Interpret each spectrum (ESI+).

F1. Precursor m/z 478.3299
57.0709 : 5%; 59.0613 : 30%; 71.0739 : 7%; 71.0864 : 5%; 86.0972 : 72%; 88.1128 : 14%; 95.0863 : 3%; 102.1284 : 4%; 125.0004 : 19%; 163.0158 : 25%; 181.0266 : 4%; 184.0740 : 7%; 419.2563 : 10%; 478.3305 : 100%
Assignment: Probably LPC 16:0, C24H50NO7P, as [M+H-H2O]+. (p = 0.79). tR 255 s.
Annotated peaks: 478.3305 = C24H49NO6P+ (precursor); 419.2563 = C21H40O6P+ (loss of C3H9N); 184.0740 = C5H15NO4P+; 181.0266 = C5H10O5P+; 163.0158 = C5H8O4P+; 125.0004 = C2H6O4P+; 102.1284 = C6H16N+; 95.0863 = C7H11+; 88.1128 = C5H14N+; 86.0972 = C5H12N+; 71.0864 = C5H11+; 57.0709 = C4H9+

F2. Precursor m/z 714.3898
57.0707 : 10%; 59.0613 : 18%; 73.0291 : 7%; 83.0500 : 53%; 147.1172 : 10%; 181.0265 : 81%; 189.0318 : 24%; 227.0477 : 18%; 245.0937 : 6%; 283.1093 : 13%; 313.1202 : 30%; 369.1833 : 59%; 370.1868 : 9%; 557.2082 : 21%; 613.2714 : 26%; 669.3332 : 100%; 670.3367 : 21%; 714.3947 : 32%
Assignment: Precursor loses C2H7N to 669.3332. Low-mass fragments fit 147.1172 C11H15+, 73.0291 C3H5O2+, 59.0613 C2H7N2+, 57.0707 C4H9+. No formula scored well. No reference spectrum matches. tR 261 s.

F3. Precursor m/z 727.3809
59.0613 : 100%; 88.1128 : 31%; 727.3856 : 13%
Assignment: Ion formula probably C36H61N2O9P2+. Another ion of the same compound would help confirm this. (p = 0.61). tR 259 s.
Annotated peaks: 727.3856 = C36H61N2O9P2+ (precursor); 88.1128 = C5H14N+; 59.0613 = C2H7N2+

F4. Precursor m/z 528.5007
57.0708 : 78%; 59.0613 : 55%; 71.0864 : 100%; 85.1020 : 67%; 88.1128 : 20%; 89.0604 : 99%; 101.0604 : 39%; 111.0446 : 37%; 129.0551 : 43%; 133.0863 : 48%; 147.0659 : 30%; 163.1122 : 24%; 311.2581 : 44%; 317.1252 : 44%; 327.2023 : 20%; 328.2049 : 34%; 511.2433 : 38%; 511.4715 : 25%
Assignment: Ion formula probably C32H66NO4+. Class: Fatty Acyls. (p = 0.76). tR 257 s.
Annotated peaks: 511.4715 = C32H63O4+ (loss of NH3); 163.1122 = C11H15O+; 147.0659 = C6H11O4+; 129.0551 = C6H9O3+; 111.0446 = C6H7O2+; 101.0604 = C5H9O2+; 85.1020 = C6H13+; 71.0864 = C5H11+; 57.0708 = C4H9+

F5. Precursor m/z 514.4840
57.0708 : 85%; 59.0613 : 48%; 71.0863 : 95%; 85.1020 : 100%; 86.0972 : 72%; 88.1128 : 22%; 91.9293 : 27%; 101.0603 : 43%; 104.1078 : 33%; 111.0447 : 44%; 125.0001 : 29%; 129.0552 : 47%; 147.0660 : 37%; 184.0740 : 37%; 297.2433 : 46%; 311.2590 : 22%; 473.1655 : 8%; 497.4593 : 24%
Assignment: Precursor loses NH3 to 497.4593. Ranked ion formulas (unconfirmed): C31H64NO4+ (72% of fragment height). Assuming C31H64NO4+: peaks explained: 497.4593 C31H61O4+, 147.0660 C6H11O4+, 129.0552 C6H9O3+, 111.0447 C6H7O2+, 101.0603 C5H9O2+, 85.1020 C6H13+, 71.0863 C5H11+, 57.0708 C4H9+. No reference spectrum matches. tR 259 s.

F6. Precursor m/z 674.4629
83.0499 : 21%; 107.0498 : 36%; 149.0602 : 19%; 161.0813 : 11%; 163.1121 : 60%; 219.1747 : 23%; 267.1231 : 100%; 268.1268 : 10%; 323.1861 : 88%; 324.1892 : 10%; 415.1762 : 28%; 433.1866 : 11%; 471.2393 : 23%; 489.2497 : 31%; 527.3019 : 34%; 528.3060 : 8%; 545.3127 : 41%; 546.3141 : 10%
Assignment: [M+NH4]+ of C39H60O8, probably CC(C)(C)c1cc(CCC(=O)OCC(CO)(CO)COC(=O)CCc2cc(C(C)(C)C)c(O)c(C(C)(C)C)c2)cc(C(C)(C)C)c1O. Class: Benzene and substituted derivatives. (p = 0.76). tR 255 s.
Structure candidates for C39H60O8 [M+NH4]+, most likely first: CC(C)(C)c1cc(CCC(=O)OCC(CO)(CO)COC(=O)CCc2cc(C(C)(C)C)c(O)c(C(C)(C)C)c2)cc(C(C)(C)C)c1O, p=0.76; not listed, p=0.24
Annotated peaks: 545.3127 = C31H45O8+ (loss of C8H19N); 489.2497 = C27H37O8+ (loss of C12H27N); 433.1866 = C23H29O8+; 323.1861 = C18H27O5+; 267.1231 = C14H19O5+; 219.1747 = C15H23O+ (piece *Cc1cc(C(C)(C)C)c(O)c(C(C)(C)C)c1); 163.1121 = C11H15O+; 161.0813 = C7H13O4+; 149.0602 = C9H9O2+; 107.0498 = C7H7O+ hydroxybenzyl; 83.0499 = C5H7O+

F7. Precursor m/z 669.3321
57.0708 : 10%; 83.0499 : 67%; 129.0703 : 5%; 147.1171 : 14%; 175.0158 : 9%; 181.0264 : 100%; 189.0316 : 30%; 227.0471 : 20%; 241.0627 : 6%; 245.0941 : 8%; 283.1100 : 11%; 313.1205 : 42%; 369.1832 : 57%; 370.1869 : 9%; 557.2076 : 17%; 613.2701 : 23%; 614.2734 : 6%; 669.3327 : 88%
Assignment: Ion C34H55O9P2+, likely [M+H]+ of C34H54O9P2; structure open. (p = 0.85). tR 260 s.
Structure candidates for C34H54O9P2 [M+H]+, most likely first: COP(=O)(OCC1(CO)COP(=O)(Oc2ccc(C(C)(C)C)cc2C(C)(C)C)OC1)Oc1ccc(C(C)(C)C)cc1C(C)(C)C (in silico), p=0.19; not listed, p=0.81
Annotated peaks: 669.3327 = C34H55O9P2+ (precursor); 613.2701 = C30H47O9P2+ (loss of C4H8); 557.2076 = C26H39O9P2+ (loss of C8H16); 369.1832 = C19H30O5P+; 313.1205 = C15H22O5P+; 283.1100 = C14H20O4P+; 245.0941 = C11H18O4P+; 241.0627 = C11H14O4P+; 227.0471 = C10H12O4P+; 189.0316 = C7H10O4P+; 181.0264 = C5H10O5P+; 175.0158 = C6H8O4P+; 147.1171 = C11H15+; 129.0703 = C10H9+; 83.0499 = C5H7O+; 57.0708 = C4H9+

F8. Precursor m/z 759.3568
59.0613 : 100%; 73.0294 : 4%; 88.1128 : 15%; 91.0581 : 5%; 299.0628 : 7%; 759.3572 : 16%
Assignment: Low-mass fragments fit 88.1128 C5H14N+, 59.0613 C2H7N2+. No formula scored well. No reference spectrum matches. tR 255 s.

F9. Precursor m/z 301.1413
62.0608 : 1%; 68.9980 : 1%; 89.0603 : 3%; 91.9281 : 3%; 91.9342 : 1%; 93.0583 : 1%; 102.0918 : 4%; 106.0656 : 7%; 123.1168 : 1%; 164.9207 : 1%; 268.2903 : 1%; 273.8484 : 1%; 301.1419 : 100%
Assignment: Low-mass fragments fit 106.0656 C7H8N+, 89.0603 C4H9O2+, 62.0608 C2H8NO+. Possible markers: 89.0603 (polyethylene glycol unit). No formula scored well. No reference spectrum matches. tR 258 s.

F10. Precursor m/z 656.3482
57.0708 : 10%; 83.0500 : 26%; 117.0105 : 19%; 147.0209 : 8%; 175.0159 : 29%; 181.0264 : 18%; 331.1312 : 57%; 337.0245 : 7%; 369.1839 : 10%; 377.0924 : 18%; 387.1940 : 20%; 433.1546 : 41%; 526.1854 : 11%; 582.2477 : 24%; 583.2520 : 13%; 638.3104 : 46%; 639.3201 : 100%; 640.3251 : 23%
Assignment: Low-mass fragments fit 57.0708 C4H9+. No formula scored well. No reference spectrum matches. tR 258 s.

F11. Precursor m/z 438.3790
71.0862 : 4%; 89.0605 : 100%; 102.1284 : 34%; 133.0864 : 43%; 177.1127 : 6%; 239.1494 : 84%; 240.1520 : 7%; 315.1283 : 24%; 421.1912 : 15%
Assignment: Ion formula probably C23H52NO6+. Class: Organooxygen compounds. (p = 0.86). tR 261 s.
Annotated peaks: 239.1494 = C10H23O6+ (loss of C13H29N); 71.0862 = C5H11+

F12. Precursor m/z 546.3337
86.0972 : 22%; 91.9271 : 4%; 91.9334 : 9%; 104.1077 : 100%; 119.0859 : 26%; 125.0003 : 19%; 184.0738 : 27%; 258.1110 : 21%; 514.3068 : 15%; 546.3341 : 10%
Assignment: Low-mass fragments fit 119.0859 C9H11+, 104.1077 C5H14NO+, 86.0972 C5H12N+. Possible markers: 104.1077 (choline). No formula scored well. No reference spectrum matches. tR 262 s.

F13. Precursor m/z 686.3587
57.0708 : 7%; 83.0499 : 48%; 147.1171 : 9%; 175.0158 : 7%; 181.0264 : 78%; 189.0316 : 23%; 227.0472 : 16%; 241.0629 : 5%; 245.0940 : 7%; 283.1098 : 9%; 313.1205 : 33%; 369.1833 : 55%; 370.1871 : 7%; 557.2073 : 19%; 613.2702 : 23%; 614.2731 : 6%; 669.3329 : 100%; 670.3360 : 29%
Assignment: Ion C34H58NO9P2+, likely [M+NH4]+ of C34H54O9P2; structure open. (p = 0.79). tR 260 s.
Annotated peaks: 669.3329 = C34H55O9P2+ (loss of NH3); 613.2702 = C30H47O9P2+ (loss of C4H11N); 557.2073 = C26H39O9P2+ (loss of C8H19N); 369.1833 = C19H30O5P+; 313.1205 = C15H22O5P+; 283.1098 = C14H20O4P+; 245.0940 = C11H18O4P+; 241.0629 = C11H14O4P+; 227.0472 = C10H12O4P+; 189.0316 = C7H10O4P+; 181.0264 = C5H10O5P+; 175.0158 = C6H8O4P+; 147.1171 = C11H15+; 83.0499 = C5H7O+; 57.0708 = C4H9+

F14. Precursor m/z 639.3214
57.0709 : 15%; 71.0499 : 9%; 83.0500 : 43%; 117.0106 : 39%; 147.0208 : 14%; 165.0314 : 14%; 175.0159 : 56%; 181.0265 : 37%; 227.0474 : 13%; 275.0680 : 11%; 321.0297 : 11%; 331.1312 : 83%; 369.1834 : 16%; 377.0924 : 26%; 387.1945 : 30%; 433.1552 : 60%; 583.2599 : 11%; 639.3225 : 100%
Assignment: Precursor loses C4H8 to 583.2599. Low-mass fragments fit 57.0709 C4H9+. No formula scored well. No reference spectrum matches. tR 258 s.

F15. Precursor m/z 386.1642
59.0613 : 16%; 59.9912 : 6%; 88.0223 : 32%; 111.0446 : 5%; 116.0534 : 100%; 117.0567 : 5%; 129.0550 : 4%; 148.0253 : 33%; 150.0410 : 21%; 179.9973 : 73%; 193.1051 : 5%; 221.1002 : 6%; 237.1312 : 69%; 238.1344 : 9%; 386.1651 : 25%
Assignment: Low-mass fragments fit 59.0613 C2H7N2+. Ranked ion formulas (unconfirmed): C19H24N5O2S+ (97% of fragment height). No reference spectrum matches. tR 256 s.

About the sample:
Organism: Homo sapiens
MS platform: Q-Exactive
Preparation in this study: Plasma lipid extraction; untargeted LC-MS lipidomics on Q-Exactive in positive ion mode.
Material: plasma
Clinical group: normal control
Method: positive mode LC-MS, Q-Exactive
Title: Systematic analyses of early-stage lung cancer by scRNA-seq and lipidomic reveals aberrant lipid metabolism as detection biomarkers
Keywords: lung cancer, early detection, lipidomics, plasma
